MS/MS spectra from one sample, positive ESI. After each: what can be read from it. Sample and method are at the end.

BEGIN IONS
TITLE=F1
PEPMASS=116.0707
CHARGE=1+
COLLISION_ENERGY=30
56.051 18 C3H6N+ (C2H4O2 lost)
70.066 100 C4H8N+ (CH2O2 lost)
71.050 12 C4H7O+ (CH3NO lost)
72.045 41 C3H6NO+ (C2H4O lost)
84.045 41 C4H6NO+ (CH4O lost)
84.960 26
88.076 66 C4H10NO+ (CO lost)
116.071 60 C5H10NO2+ (precursor)
END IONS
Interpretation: Ion C5H10NO2+, likely [M+H]+ of C5H9NO2; structure open. Observed at 1410 s.

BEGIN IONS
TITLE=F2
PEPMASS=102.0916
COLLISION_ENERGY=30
55.055 9 C4H7+ (CH5NO lost)
56.050 15 C3H6N+ (C2H6O lost)
57.071 22 C4H9+ (CH3NO lost)
58.066 48 C3H8N+ (C2H4O lost)
59.050 6 C3H7O+ (C2H5N lost)
60.045 27 C2H6NO+ (C3H6 lost)
72.045 16 C3H6NO+ (C2H6 lost)
74.097 73 C4H12N+ (CO lost)
84.045 12
84.960 100
87.069 19
END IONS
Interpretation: Ion formula probably C5H12NO+. Observed at 1411 s.

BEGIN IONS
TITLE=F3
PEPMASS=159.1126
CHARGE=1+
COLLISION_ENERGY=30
72.045 100 C3H6NO+ (C4H9NO lost)
72.938 11
90.948 5
114.055 48 C5H8NO2+ (C2H7N lost)
116.967 5
130.983 9
131.975 5
141.958 6
144.998 11
156.997 4
END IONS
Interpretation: [M+H]+ of C7H14N2O2; a weak lead is N,N-dimethylmorpholine-4-carboxamide, CN(C)C(=O)N1CCOCC1 or something close to it. Observed at 1411 s.
Possible structures for C7H14N2O2 [M+H]+ (probability): N,N-dimethylmorpholine-4-carboxamide, CN(C)C(=O)N1CCOCC1, p=0.48 | other, p=0.52

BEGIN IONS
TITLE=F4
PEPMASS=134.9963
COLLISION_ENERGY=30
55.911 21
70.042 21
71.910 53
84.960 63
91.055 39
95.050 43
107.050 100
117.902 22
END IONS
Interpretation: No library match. Formula: undetermined. Observed at 1411 s.

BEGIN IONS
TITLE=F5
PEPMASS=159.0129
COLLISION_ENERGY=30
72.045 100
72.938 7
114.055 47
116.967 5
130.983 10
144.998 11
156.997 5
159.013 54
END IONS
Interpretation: Likely inorganic or metal-containing ion. A better scan would help confirm this. Observed at 1412 s.

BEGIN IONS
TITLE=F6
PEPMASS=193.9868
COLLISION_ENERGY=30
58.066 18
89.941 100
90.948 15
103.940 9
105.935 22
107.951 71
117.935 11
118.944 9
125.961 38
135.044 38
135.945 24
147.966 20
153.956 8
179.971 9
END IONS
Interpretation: Likely inorganic or metal-containing ion. Observed at 1412 s.

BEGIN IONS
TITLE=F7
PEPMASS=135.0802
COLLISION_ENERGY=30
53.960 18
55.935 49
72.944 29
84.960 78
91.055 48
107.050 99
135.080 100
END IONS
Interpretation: The ion is C9H11O+. Observed at 1412 s.

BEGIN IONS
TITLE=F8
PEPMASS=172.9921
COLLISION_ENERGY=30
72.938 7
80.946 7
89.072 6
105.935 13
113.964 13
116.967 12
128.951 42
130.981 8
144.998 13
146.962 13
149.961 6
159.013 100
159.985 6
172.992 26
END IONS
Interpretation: Likely inorganic or metal-containing ion. Observed at 1413 s.

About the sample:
Organism or sample type: Homo sapiens
Acquired on: Agilent 6545 QTOF
Strain: MDA-MB-231
Genotype: control (empty vector)
Extract: 80% methanol
Material: breast cancer cells
Sample: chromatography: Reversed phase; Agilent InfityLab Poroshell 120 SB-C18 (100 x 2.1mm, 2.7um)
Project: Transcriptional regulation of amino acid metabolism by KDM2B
